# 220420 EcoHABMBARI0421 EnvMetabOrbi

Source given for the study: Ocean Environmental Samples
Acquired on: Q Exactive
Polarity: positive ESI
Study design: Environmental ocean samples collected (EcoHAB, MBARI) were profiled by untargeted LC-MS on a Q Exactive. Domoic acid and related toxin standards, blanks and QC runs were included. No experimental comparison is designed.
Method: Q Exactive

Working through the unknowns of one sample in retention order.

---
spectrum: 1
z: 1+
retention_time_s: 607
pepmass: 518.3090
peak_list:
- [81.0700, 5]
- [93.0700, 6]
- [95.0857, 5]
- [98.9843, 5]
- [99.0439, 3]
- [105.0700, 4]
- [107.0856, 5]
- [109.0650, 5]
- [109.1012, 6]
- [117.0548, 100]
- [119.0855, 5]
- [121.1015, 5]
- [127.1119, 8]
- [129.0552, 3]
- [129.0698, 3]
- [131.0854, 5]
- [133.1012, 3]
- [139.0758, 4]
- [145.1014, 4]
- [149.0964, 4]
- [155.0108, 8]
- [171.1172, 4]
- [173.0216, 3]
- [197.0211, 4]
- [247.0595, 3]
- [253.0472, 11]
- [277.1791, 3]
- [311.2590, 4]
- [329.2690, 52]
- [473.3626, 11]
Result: Ion formula probably C22H49NO10P+. This ion alone may not settle the call.
Assigned peaks: 81.0700 = C6H9+; 93.0700 = C7H9+; 95.0857 = C7H11+; 98.9843 = H4O4P+; 107.0856 = C8H11+; 109.0650 = C7H9O+; 109.1012 = C8H13+; 117.0548 = C5H9O3+; 119.0855 = C9H11+; 121.1015 = C9H13+; 127.1119 = C8H15O+; 131.0854 = C10H11+; 145.1014 = C11H13+; 155.0108 = C3H8O5P+; 253.0472 = C8H14O7P+; 311.2590 = C19H35O3+; 329.2690 = C19H37O4+

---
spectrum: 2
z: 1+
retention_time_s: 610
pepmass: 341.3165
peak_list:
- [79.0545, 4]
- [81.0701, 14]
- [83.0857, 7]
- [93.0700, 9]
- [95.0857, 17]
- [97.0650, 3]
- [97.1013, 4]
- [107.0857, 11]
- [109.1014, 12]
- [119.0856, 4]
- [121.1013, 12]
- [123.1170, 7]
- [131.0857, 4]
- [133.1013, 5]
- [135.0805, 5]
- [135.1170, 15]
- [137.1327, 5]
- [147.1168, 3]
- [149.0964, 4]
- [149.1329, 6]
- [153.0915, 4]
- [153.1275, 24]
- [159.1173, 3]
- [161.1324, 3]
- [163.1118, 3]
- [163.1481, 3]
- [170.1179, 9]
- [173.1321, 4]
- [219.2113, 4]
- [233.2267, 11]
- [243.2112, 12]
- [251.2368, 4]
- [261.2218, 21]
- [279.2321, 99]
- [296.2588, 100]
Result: C20H41N2O2+; most likely C20H40N2O2 as [M+H]+. No structure assigned. This scan alone may not settle the call.
Assigned peaks: 79.0545 = C6H7+; 81.0701 = C6H9+; 83.0857 = C6H11+; 93.0700 = C7H9+; 95.0857 = C7H11+; 107.0857 = C8H11+; 109.1014 = C8H13+; 121.1013 = C9H13+; 123.1170 = C9H15+; 133.1013 = C10H13+; 135.0805 = C9H11O+; 135.1170 = C10H15+; 137.1327 = C10H17+; 149.1329 = C11H17+; 153.0915 = C9H13O2+; 153.1275 = C10H17O+; 170.1179 = C9H16NO2+; 233.2267 = C17H29+; 296.2588 = C18H34NO2+ (C2H7N lost)

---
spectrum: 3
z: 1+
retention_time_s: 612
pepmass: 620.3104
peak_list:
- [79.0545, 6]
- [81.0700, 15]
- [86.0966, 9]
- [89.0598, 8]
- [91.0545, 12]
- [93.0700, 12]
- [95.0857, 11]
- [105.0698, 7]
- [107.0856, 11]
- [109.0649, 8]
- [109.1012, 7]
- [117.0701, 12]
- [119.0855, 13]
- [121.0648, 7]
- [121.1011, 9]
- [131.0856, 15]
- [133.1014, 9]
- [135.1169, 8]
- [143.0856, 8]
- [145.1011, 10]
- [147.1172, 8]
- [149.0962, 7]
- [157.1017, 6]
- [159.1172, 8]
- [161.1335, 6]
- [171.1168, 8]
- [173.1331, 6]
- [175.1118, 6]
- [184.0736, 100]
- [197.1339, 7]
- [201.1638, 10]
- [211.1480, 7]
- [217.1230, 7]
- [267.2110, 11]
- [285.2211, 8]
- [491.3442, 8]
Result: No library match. No confident formula. By mass alone: 173.1331 C13H17+, 171.1168 C13H15+, 159.1172 C12H15+, 157.1017 C12H13+, 149.0962 C10H13O+, 147.1172 C11H15+, 145.1011 C11H13+, 143.0856 C11H11+, 135.1169 C10H15+, 133.1014 C10H13+, 131.0856 C10H11+, 121.1011 C9H13+, 121.0648 C8H9O+, 119.0855 C9H11+, 117.0701 C9H9+, 109.1012 C8H13+, 109.0649 C7H9O+, 107.0856 C8H11+, 105.0698 C8H9+, 95.0857 C7H11+, 93.0700 C7H9+, 91.0545 C7H7+, 89.0598 C4H9O2+, 86.0966 C5H12N+, 81.0700 C6H9+, 79.0545 C6H7+.

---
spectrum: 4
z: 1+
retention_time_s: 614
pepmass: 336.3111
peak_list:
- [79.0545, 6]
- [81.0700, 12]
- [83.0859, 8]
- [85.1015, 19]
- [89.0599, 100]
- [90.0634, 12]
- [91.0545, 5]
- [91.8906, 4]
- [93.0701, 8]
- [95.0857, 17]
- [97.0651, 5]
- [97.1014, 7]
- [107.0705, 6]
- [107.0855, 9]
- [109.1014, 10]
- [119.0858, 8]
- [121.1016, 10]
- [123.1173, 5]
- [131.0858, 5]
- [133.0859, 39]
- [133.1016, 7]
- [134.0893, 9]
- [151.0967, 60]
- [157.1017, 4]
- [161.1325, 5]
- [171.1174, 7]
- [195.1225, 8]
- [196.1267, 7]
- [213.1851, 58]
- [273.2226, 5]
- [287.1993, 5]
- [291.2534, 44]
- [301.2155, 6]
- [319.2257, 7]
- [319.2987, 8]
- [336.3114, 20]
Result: Likely Triethylene Glycol Monododecyl Ether, CCCCCCCCCCCCOCCOCCOCCO or a close isomer (C18H38O4, [M+NH4]+).
Assigned peaks: 79.0545 = C6H7+; 81.0700 = C6H9+; 83.0859 = C6H11+; 85.1015 = C6H13+; 91.0545 = C7H7+; 93.0701 = C7H9+; 95.0857 = C7H11+; 97.0651 = C6H9O+; 97.1014 = C7H13+; 107.0705 = C4H11O3+; 107.0855 = C8H11+; 109.1014 = C8H13+; 119.0858 = C9H11+; 121.1016 = C9H13+; 123.1173 = C9H15+; 133.1016 = C10H13+; 151.0967 = C6H15O4+; 161.1325 = C12H17+; 291.2534 = C16H35O4+ (C2H7N lost); 336.3114 = C18H42NO4+ precursor
Ranked candidates for C18H38O4 [M+NH4]+: Triethylene Glycol Monododecyl Ether, CCCCCCCCCCCCOCCOCCOCCO: 43%; other: 57%

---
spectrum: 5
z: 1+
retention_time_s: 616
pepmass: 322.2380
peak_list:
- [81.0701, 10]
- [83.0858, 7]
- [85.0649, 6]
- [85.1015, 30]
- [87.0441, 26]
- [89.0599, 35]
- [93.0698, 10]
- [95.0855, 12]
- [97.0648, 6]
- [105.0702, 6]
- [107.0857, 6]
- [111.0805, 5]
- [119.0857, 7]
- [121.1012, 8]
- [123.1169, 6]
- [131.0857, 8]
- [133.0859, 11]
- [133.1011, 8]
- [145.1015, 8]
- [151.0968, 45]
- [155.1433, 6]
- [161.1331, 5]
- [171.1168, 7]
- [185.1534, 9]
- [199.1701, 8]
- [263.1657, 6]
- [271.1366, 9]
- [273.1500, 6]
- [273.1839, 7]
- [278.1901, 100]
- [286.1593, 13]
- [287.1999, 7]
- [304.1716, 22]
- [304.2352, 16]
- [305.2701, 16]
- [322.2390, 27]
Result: C19H32NO3+; most likely C19H28O3 as [M+NH4]+. No structure assigned.

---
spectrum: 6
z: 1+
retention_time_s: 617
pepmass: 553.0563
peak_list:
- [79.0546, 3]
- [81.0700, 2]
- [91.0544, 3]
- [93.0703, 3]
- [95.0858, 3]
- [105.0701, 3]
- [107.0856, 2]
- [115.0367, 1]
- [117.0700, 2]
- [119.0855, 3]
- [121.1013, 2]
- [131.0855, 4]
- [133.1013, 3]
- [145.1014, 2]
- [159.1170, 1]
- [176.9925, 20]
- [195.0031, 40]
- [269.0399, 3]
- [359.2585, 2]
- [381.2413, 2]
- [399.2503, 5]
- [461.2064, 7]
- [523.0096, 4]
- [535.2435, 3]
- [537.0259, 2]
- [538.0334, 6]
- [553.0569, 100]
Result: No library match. Tentative formulas, best first: C17H23NaO17P+ (score 0.11, explains 82%). By mass alone: 133.1013 C10H13+, 131.0855 C10H11+, 119.0855 C9H11+, 107.0856 C8H11+, 105.0701 C8H9+, 95.0858 C7H11+, 93.0703 C7H9+, 91.0544 C7H7+, 81.0700 C6H9+, 79.0546 C6H7+.

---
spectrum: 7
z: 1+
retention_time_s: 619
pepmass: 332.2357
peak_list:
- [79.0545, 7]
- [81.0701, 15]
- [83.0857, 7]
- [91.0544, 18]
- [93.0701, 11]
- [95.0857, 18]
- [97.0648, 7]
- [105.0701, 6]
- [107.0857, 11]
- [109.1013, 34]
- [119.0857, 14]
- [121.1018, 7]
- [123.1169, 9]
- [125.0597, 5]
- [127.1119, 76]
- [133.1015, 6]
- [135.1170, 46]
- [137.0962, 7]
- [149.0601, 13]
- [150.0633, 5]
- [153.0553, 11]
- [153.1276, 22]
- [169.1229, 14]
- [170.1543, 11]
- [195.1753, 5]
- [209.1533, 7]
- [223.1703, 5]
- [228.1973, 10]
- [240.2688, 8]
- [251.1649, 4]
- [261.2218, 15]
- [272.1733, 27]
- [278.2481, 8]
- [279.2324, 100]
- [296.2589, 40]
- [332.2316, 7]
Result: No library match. No confident formula. Precursor loses HCl to 296.2589. By mass alone: 170.1543 C10H20NO+, 169.1229 C10H17O2+, 153.1276 C10H17O+, 135.1170 C10H15+, 133.1015 C10H13+, 127.1119 C8H15O+, 125.0597 C7H9O2+, 123.1169 C9H15+, 121.1018 C9H13+, 119.0857 C9H11+, 109.1013 C8H13+, 107.0857 C8H11+, 105.0701 C8H9+, 97.0648 C6H9O+, 95.0857 C7H11+, 93.0701 C7H9+, 91.0544 C7H7+, 83.0857 C6H11+, 81.0701 C6H9+, 79.0545 C6H7+. Possible markers: 91.0544 (benzyl or tropylium).

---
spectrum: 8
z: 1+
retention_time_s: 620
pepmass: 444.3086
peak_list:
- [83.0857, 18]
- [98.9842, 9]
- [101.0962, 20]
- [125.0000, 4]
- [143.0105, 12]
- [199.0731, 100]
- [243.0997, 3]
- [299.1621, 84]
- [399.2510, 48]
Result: C20H47NO7P+; most likely C20H43O7P as [M+NH4]+. No structure assigned.
Assigned peaks: 83.0857 = C6H11+; 98.9842 = H4O4P+; 101.0962 = C6H13O+; 143.0105 = C2H8O5P+; 199.0731 = C6H16O5P+; 299.1621 = C12H28O6P+; 399.2510 = C18H40O7P+ (C2H7N lost)
Ranked candidates for C20H43O7P [M+NH4]+: CCCCCCOCCOP(=O)(OCCOCCCC)OCCOCCCC (in silico): 10%; other: 90%

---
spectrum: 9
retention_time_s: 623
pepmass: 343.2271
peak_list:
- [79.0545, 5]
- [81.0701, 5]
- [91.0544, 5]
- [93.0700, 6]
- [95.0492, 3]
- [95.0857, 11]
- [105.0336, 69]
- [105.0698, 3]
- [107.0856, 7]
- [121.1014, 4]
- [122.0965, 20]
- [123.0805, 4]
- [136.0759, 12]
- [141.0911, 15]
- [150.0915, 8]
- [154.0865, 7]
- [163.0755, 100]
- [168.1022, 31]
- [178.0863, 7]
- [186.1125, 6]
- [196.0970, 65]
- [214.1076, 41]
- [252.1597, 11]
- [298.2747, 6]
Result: Ion formula probably C22H31O3+. This ion alone may not settle the call.
Assigned peaks: 79.0545 = C6H7+; 81.0701 = C6H9+; 91.0544 = C7H7+; 93.0700 = C7H9+; 95.0857 = C7H11+; 105.0336 = C7H5O+; 107.0856 = C8H11+; 123.0805 = C8H11O+; 141.0911 = C8H13O2+; 163.0755 = C10H11O2+

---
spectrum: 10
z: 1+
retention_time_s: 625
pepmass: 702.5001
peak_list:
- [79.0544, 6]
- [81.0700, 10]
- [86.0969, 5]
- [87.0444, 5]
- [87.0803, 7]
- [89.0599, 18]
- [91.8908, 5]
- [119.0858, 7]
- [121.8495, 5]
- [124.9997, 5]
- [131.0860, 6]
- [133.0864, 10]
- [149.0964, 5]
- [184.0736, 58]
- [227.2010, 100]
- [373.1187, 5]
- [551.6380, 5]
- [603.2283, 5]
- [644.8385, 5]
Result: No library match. No confident formula. By mass alone: 133.0864 C6H13O3+, 131.0860 C10H11+, 119.0858 C9H11+, 89.0599 C4H9O2+, 87.0803 C5H11O+, 87.0444 C4H7O2+, 86.0969 C5H12N+, 81.0700 C6H9+, 79.0544 C6H7+. Possible markers: 89.0599 (polyethylene glycol unit).

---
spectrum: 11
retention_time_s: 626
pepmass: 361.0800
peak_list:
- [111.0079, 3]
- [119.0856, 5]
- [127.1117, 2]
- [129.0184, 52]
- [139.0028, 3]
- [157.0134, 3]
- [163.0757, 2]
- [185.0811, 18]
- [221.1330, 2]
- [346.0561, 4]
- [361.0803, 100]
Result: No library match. Tentative formulas, best first: C13H18N2O8P+ (score 0.84, explains 83%); C18H14N2NaO5+ (score 0.09, explains 76%). The first would be C13H17N2O8P as [M+H]+. Under C13H18N2O8P+: main product ions: 185.0811 C9H13O4+, 157.0134 C6H5O5+, 129.0184 C5H5O4+, 127.1117 C8H15O+, 119.0856 C9H11+, 111.0079 C5H3O3+.

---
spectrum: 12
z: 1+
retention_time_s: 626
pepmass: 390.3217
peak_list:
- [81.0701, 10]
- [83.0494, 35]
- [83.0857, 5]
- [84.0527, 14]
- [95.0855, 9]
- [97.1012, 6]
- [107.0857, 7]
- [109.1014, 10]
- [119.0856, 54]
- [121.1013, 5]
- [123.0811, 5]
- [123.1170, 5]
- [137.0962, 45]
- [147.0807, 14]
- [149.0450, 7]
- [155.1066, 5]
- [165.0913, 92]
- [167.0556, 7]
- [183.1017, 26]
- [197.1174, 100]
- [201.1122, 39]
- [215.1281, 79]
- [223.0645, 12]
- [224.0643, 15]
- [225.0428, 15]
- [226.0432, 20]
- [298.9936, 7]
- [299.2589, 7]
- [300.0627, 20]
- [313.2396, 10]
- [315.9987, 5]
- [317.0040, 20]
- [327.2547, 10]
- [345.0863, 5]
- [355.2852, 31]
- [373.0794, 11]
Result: C21H44NO5+; most likely C21H40O5 as [M+NH4]+. No structure assigned.
Assigned peaks: 81.0701 = C6H9+; 83.0494 = C5H7O+; 83.0857 = C6H11+; 95.0855 = C7H11+; 97.1012 = C7H13+; 107.0857 = C8H11+; 109.1014 = C8H13+; 119.0856 = C9H11+; 121.1013 = C9H13+; 123.0811 = C8H11O+; 123.1170 = C9H15+; 137.0962 = C9H13O+; 147.0807 = C10H11O+; 149.0450 = C5H9O5+; 155.1066 = C9H15O2+; 165.0913 = C10H13O2+; 183.1017 = C10H15O3+; 197.1174 = C11H17O3+; 201.1122 = C10H17O4+; 299.2589 = C18H35O3+ (C3H9NO2 lost); 355.2852 = C21H39O4+ (H2O + NH3 lost)

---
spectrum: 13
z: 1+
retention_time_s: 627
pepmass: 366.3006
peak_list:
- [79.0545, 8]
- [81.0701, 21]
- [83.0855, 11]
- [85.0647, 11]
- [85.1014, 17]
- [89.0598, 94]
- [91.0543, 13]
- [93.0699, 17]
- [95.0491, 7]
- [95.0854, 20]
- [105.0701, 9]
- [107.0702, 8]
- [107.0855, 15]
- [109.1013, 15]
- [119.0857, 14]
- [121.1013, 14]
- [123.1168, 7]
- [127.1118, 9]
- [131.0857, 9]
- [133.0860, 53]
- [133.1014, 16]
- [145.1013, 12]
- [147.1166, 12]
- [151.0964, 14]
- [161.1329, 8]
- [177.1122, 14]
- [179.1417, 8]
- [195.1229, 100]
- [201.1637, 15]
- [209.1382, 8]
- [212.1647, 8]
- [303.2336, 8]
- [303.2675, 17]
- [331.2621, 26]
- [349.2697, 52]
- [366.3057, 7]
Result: Composition C22H40NO3+; not identified further.
Assigned peaks: 79.0545 = C6H7+; 81.0701 = C6H9+; 83.0855 = C6H11+; 85.0647 = C5H9O+; 85.1014 = C6H13+; 91.0543 = C7H7+; 93.0699 = C7H9+; 95.0491 = C6H7O+; 95.0854 = C7H11+; 105.0701 = C8H9+; 107.0702 = C4H11O3+; 107.0855 = C8H11+; 109.1013 = C8H13+; 119.0857 = C9H11+; 121.1013 = C9H13+; 123.1168 = C9H15+; 127.1118 = C8H15O+; 131.0857 = C10H11+; 133.1014 = C10H13+; 145.1013 = C11H13+; 147.1166 = C11H15+; 161.1329 = C12H17+; 201.1637 = C15H21+; 212.1647 = C12H22NO2+

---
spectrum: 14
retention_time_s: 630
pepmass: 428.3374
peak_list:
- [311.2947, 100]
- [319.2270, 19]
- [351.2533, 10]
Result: Ion formula probably C24H46NO5+.
Assigned peaks: 311.2947 = C20H39O2+; 351.2533 = C21H35O4+ (C3H11NO lost)

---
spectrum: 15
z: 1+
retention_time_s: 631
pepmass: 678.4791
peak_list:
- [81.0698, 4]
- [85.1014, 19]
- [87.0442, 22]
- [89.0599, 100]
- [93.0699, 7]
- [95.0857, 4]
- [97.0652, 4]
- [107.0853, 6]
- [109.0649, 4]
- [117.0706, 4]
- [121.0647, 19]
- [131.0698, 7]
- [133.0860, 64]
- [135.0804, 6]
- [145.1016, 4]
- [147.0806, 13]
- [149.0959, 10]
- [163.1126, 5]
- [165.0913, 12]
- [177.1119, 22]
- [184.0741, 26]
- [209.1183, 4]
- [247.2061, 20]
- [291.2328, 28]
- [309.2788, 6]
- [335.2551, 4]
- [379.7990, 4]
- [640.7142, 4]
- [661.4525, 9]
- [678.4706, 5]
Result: Tentatively CCCCCCCCCc1ccc(OCCOCCOCCOCCOCCOCCOCCOCCOCCOCCO)cc1 or a related isomer (C35H64O11, [M+NH4]+).
Assigned peaks: 81.0698 = C6H9+; 85.1014 = C6H13+; 87.0442 = C4H7O2+; 89.0599 = C4H9O2+; 93.0699 = C7H9+; 97.0652 = C6H9O+; 107.0853 = C8H11+; 109.0649 = C7H9O+; 121.0647 = C8H9O+; 131.0698 = C6H11O3+; 133.0860 = C6H13O3+; 135.0804 = C9H11O+; 145.1016 = C11H13+; 147.0806 = C10H11O+; 149.0959 = C10H13O+; 163.1126 = C11H15O+; 165.0913 = C10H13O2+; 177.1119 = C8H17O4+; 184.0741 = C9H12O4+•; 247.2061 = C17H27O+; 291.2328 = C19H31O2+; 309.2788 = C20H37O2+; 661.4525 = C35H65O11+ (NH3 lost)
Ranked candidates for C35H64O11 [M+NH4]+: CCCCCCCCCc1ccc(OCCOCCOCCOCCOCCOCCOCCOCCOCCOCCO)cc1: 17%; CCCCCCC(C)(C)c1ccc(OCCOCCOCCOCCOCCOCCOCCOCCOCCOCCO)cc1: 14%; CC(C)CC(C)CC(C)c1ccc(OCCOCCOCCOCCOCCOCCOCCOCCOCCOCCO)cc1: 6%; other: 63%

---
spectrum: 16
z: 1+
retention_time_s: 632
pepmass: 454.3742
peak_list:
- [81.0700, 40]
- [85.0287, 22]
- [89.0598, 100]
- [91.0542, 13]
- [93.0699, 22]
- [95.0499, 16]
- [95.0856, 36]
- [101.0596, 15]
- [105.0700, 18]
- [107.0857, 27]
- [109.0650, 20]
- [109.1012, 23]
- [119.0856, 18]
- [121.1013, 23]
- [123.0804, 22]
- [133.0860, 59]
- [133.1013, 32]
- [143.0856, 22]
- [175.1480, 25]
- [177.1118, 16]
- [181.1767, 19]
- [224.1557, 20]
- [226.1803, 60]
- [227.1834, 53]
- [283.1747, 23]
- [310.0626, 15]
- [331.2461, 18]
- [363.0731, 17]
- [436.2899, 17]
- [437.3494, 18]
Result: Composition C23H52NO7+; not identified further. Class: Organooxygen compounds. This scan alone may not settle the call.
Assigned peaks: 81.0700 = C6H9+; 85.0287 = C4H5O2+; 89.0598 = C4H9O2+; 91.0542 = C7H7+; 93.0699 = C7H9+; 95.0499 = C6H7O+; 95.0856 = C7H11+; 101.0596 = C5H9O2+; 105.0700 = C8H9+; 107.0857 = C8H11+; 109.0650 = C7H9O+; 109.1012 = C8H13+; 119.0856 = C9H11+; 121.1013 = C9H13+; 123.0804 = C8H11O+; 133.0860 = C6H13O3+; 133.1013 = C10H13+; 143.0856 = C11H11+; 175.1480 = C13H19+; 177.1118 = C8H17O4+; 226.1803 = C13H24NO2+; 283.1747 = C12H27O7+
